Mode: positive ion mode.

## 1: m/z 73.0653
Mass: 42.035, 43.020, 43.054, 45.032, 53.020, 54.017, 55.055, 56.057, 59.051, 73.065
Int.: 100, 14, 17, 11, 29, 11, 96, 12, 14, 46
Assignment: Neutral losses: H2O to 55.055, CH2O to 43.054. Tentative composition C4H9O+. The call may need more than this one scan. Elutes at 115 s.

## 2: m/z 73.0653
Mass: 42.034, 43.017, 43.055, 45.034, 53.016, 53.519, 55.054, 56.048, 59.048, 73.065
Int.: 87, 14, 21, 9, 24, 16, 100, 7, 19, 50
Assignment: Neutral losses: H2O to 55.054, CH2O to 43.055. Tentative composition C4H9O+. The call may need more than this one scan. Estimated probability 0.56. Elutes at 984 s.
Chance of each structure for C4H8O [M+H]+: Butanone, CCC(C)=O 0.30; 2-methylpropanal, CC(C)C=O 0.06; Butanal, CCCC=O 0.03; something else 0.61

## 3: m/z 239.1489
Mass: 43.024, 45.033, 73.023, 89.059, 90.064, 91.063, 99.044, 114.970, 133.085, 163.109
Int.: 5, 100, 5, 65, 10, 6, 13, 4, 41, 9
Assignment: [M+H]+ of C10H22O6; best candidate, uncertain: pentaethylene glycol, OCCOCCOCCOCCOCCO. Estimated probability 0.64. Elutes at 1160 s.
Chance of each structure for C10H22O6 [M+H]+: pentaethylene glycol, OCCOCCOCCOCCOCCO 0.64; something else 0.36

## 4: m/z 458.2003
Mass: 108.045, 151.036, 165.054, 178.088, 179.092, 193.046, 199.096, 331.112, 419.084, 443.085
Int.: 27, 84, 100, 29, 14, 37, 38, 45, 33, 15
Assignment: By mass alone: 108.045 C6H6NO+. Elutes at 1644 s.

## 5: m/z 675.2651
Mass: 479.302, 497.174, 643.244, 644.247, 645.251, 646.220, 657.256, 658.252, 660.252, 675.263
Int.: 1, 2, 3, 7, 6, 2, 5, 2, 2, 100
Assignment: Neutral losses: H2O to 657.256, CH2O to 645.251. Tentative formulas, best first: C38H40N2NaO8+ 0.76. The first would be C38H40N2O8 as [M+Na]+. Elutes at 1655 s.

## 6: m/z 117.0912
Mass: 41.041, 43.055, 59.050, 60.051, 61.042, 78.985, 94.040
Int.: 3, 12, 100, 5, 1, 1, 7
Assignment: Tentative composition C6H13O2+. The call may need more than this one scan. Elutes at 1765 s.

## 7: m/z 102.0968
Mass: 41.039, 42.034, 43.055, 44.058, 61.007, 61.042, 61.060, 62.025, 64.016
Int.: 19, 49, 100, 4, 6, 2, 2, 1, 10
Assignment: Unknown. Elutes at 1814 s.

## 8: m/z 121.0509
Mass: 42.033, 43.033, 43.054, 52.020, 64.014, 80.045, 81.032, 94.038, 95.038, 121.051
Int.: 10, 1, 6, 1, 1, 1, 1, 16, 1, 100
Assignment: Tentative composition C5H5N4+. The call may need more than this one scan. Elutes at 2006 s.

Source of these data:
Source: Fraxinus excelsior
Acquired on: 6520 Q-TOF LC/MS (Agilent)
Extract: 80% methanol
Material: leaf
Genotype: tree genotype C
Health: low susceptibility to ash dieback (tolerant)
Data set: MetaboLights MTBLS372 - GNPS Metabolomic profiling of Fraxinus excelsior genotypes tolerant or susceptible to ash dieback disease reveals changes in iridoid glycosides
